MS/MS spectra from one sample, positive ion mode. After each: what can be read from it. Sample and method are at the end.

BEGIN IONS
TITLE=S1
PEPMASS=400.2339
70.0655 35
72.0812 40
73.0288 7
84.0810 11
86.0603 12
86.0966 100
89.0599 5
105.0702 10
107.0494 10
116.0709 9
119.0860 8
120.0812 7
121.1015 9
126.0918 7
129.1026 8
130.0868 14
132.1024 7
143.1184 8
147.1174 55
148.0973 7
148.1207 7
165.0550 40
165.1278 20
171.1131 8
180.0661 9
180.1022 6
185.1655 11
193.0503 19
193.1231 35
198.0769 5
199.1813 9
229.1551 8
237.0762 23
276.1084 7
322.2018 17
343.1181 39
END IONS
Best ion formula, uncertain: C20H34NO7+.
Peak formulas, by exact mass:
m/z 322.2018 C18H28NO4+
m/z 276.1084 C11H18NO7+
m/z 198.0769 C9H12NO4+
m/z 193.1231 C12H17O2+
m/z 193.0503 C10H9O4+
m/z 180.1022 C10H14NO2+
m/z 180.0661 C9H10NO3+
m/z 165.1278 C11H17O+
m/z 165.0550 C9H9O3+
m/z 148.0973 C6H14NO3+
m/z 147.1174 C11H15+
m/z 132.1024 C6H14NO2+
m/z 130.0868 C6H12NO2+
m/z 126.0918 C7H12NO+
m/z 121.1015 C9H13+
m/z 120.0812 C8H10N+
m/z 119.0860 C9H11+
m/z 116.0709 C5H10NO2+
m/z 107.0494 C7H7O+
m/z 105.0702 C8H9+
m/z 89.0599 C4H9O2+
m/z 86.0966 C5H12N+
m/z 86.0603 C4H8NO+
m/z 84.0810 C5H10N+
m/z 73.0288 C3H5O2+
m/z 72.0812 C4H10N+
m/z 70.0655 C4H8N+

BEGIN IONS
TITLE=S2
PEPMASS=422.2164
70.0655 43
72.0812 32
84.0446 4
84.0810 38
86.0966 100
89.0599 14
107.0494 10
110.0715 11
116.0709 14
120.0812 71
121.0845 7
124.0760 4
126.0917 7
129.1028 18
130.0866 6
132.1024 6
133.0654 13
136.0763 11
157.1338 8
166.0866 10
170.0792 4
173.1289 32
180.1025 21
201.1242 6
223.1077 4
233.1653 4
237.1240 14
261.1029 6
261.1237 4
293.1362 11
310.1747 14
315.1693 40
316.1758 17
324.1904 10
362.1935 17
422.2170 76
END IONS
Best ion formula, uncertain: C20H33NNaO7+. Another ion of the same compound would help confirm this.
Peak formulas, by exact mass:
m/z 422.2170 C20H33NNaO7+ precursor
m/z 316.1758 C15H26NO6+
m/z 315.1693 C15H25NO6+•
m/z 293.1362 C14H22NaO5+
m/z 180.1025 C10H14NO2+
m/z 170.0792 C6H13NNaO3+
m/z 166.0866 C9H12NO2+
m/z 136.0763 C8H10NO+
m/z 133.0654 C9H9O+
m/z 132.1024 C6H14NO2+
m/z 130.0866 C6H12NO2+
m/z 126.0917 C7H12NO+
m/z 120.0812 C8H10N+
m/z 116.0709 C5H10NO2+
m/z 107.0494 C7H7O+
m/z 89.0599 C4H9O2+
m/z 86.0966 C5H12N+
m/z 84.0810 C5H10N+
m/z 84.0446 C4H6NO+
m/z 72.0812 C4H10N+
m/z 70.0655 C4H8N+

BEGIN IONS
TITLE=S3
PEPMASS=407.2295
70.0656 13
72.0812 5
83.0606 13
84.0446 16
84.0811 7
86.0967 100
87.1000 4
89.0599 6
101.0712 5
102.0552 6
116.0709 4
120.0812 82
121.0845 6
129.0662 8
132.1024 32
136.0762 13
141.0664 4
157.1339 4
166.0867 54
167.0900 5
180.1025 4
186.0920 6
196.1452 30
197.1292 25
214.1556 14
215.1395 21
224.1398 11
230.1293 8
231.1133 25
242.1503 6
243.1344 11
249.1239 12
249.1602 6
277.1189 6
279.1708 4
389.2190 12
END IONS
[M+H]+ of C20H30N4O5; a weak lead is Gln-Leu-Phe, CC(C)CC(NC(=O)C(N)CCC(N)=O)C(=O)NC(Cc1ccccc1)C(=O)O or something close to it. Class: Polypeptides.
Peak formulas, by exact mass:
m/z 389.2190 C20H29N4O4+
m/z 279.1708 C15H23N2O3+
m/z 277.1189 C14H17N2O4+
m/z 249.1602 C14H21N2O2+
m/z 249.1239 C13H17N2O3+
m/z 243.1344 C11H19N2O4+
m/z 242.1503 C11H20N3O3+
m/z 231.1133 C13H15N2O2+
m/z 230.1293 C13H16N3O+
m/z 224.1398 C11H18N3O2+
m/z 215.1395 C10H19N2O3+
m/z 214.1556 C10H20N3O2+
m/z 197.1292 C10H17N2O2+
m/z 196.1452 C10H18N3O+
m/z 186.0920 C12H12NO+
m/z 180.1025 C10H14NO2+
m/z 166.0867 C9H12NO2+
m/z 157.1339 C8H17N2O+
m/z 141.0664 C6H9N2O2+
m/z 136.0762 C8H10NO+
m/z 132.1024 C6H14NO2+
m/z 129.0662 C5H9N2O2+
m/z 120.0812 C8H10N+
m/z 102.0552 C4H8NO2+
m/z 101.0712 C4H9N2O+
m/z 86.0967 C5H12N+
m/z 84.0811 C5H10N+
m/z 84.0446 C4H6NO+
m/z 83.0606 C4H7N2+
m/z 72.0812 C4H10N+
m/z 70.0656 C4H8N+

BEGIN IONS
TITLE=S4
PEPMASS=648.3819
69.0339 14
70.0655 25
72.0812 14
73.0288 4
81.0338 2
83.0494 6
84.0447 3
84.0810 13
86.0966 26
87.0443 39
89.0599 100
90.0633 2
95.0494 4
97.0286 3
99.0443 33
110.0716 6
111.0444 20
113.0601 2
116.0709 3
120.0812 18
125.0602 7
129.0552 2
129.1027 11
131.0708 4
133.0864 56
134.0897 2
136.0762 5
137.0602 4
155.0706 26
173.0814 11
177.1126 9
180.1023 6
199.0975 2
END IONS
Best ion formula, uncertain: C28H58NO15+.
Peak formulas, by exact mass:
m/z 180.1023 C10H14NO2+
m/z 177.1126 C8H17O4+
m/z 173.0814 C8H13O4+
m/z 155.0706 C8H11O3+
m/z 137.0602 C8H9O2+
m/z 133.0864 C6H13O3+
m/z 125.0602 C7H9O2+
m/z 111.0444 C6H7O2+
m/z 99.0443 C5H7O2+
m/z 95.0494 C6H7O+
m/z 89.0599 C4H9O2+
m/z 87.0443 C4H7O2+
m/z 83.0494 C5H7O+
m/z 69.0339 C4H5O+

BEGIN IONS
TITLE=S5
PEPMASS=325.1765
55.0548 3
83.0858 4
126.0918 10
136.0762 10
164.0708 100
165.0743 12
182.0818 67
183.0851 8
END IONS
Best ion formula, uncertain: C16H25N2O5+. This spectrum alone may not be enough to confirm it.
Peak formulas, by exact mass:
m/z 182.0818 C9H12NO3+
m/z 164.0708 C9H10NO2+
m/z 136.0762 C8H10NO+
m/z 126.0918 C7H12NO+
m/z 83.0858 C6H11+

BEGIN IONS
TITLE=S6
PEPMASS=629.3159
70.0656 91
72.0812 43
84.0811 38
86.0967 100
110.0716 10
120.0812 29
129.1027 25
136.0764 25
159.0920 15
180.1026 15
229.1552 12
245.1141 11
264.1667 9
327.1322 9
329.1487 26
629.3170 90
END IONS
By mass alone: 159.0920 C10H11N2+, 136.0764 C8H10NO+, 129.1027 C6H13N2O+, 120.0812 C8H10N+, 110.0716 C5H8N3+, 86.0967 C5H12N+, 84.0811 C5H10N+, 72.0812 C4H10N+, 70.0656 C4H8N+. Ranked ion formulas (unconfirmed): C27H45N6O11+ (100% of fragment height).

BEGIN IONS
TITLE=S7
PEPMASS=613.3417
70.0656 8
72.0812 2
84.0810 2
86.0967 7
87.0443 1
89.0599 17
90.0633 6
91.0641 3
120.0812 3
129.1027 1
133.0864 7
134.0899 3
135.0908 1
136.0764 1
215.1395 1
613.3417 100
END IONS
By mass alone: 136.0764 C8H10NO+, 133.0864 C6H13O3+, 129.1027 C6H13N2O+, 120.0812 C8H10N+, 89.0599 C4H9O2+, 87.0443 C4H7O2+, 86.0967 C5H12N+, 84.0810 C5H10N+, 72.0812 C4H10N+, 70.0656 C4H8N+.

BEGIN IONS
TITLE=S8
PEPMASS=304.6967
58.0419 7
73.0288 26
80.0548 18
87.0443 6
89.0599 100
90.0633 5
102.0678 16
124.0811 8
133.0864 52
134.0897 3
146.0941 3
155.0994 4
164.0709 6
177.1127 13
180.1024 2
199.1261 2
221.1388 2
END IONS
By mass alone: 89.0599 C4H9O2+, 87.0443 C4H7O2+, 73.0288 C3H5O2+.

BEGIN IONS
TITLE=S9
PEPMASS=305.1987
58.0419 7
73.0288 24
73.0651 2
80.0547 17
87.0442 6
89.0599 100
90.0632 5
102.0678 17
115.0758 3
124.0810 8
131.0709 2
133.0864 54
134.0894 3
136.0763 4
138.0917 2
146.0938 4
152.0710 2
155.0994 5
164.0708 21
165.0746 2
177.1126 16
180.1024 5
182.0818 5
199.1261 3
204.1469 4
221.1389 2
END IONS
By mass alone: 89.0599 C4H9O2+, 87.0442 C4H7O2+, 73.0288 C3H5O2+.

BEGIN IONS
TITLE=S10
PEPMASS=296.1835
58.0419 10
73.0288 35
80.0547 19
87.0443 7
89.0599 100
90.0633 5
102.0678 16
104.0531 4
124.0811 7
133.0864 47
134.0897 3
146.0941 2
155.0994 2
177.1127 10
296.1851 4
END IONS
By mass alone: 133.0864 C6H13O3+, 89.0599 C4H9O2+, 87.0443 C4H7O2+, 73.0288 C3H5O2+.

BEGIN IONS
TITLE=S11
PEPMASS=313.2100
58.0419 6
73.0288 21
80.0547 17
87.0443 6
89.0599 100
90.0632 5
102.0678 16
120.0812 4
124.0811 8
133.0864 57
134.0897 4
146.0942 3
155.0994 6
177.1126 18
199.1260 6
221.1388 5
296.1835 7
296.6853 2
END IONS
By mass alone: 133.0864 C6H13O3+, 89.0599 C4H9O2+, 87.0443 C4H7O2+, 73.0288 C3H5O2+.

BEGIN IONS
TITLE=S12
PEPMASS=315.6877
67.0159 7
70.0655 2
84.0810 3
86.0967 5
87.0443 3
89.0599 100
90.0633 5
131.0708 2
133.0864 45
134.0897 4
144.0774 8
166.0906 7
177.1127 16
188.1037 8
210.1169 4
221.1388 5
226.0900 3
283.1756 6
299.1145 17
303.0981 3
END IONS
By mass alone: 89.0599 C4H9O2+.

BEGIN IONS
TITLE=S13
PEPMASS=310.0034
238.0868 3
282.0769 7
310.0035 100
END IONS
The ion is C10H10ClN3NaO3S+. Another ion of the same compound would help confirm this.

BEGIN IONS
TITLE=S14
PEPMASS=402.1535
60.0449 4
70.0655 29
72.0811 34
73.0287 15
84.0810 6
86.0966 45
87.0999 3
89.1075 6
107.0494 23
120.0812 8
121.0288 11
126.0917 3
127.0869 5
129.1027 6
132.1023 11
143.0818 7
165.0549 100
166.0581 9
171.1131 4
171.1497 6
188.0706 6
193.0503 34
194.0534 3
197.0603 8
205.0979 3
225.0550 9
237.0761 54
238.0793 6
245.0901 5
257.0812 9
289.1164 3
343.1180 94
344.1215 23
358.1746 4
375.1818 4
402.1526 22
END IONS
By mass alone: 171.1497 C9H19N2O+, 143.0818 C6H11N2O2+, 132.1023 C6H14NO2+, 129.1027 C6H13N2O+, 120.0812 C8H10N+, 107.0494 C7H7O+, 89.1075 C4H13N2+, 86.0966 C5H12N+, 84.0810 C5H10N+, 73.0287 C3H5O2+, 72.0811 C4H10N+, 70.0655 C4H8N+.

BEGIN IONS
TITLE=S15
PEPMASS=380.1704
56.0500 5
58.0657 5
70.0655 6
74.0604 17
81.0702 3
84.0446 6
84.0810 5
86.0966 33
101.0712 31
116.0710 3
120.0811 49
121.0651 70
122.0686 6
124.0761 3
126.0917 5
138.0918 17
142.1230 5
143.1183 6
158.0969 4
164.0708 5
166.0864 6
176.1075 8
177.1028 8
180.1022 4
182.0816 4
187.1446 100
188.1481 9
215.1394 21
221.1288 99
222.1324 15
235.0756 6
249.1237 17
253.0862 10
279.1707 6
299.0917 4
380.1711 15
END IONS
By mass alone: 143.1183 C7H15N2O+, 142.1230 C8H16NO+, 138.0918 C8H12NO+, 121.0651 C8H9O+, 120.0811 C8H10N+, 101.0712 C4H9N2O+, 86.0966 C5H12N+, 84.0446 C4H6NO+, 74.0604 C3H8NO+, 70.0655 C4H8N+, 56.0500 C3H6N+.

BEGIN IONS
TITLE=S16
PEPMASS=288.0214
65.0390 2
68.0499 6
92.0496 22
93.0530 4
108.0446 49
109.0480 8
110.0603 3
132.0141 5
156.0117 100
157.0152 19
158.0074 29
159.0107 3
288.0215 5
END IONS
[M+H]+ of C10H10ClN3O3S; best candidate, uncertain: Cc1onc(NS(=O)(=O)c2ccc(N)cc2)c1Cl.
Candidates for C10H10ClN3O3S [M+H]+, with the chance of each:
Cc1onc(NS(=O)(=O)c2ccc(N)cc2)c1Cl, p=0.67
other, p=0.33
Peak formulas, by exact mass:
m/z 288.0215 C10H11ClN3O3S+ precursor
m/z 156.0117 C6H6NO2S+
m/z 108.0446 C6H6NO+
m/z 92.0496 C6H6N+
m/z 68.0499 C4H6N+
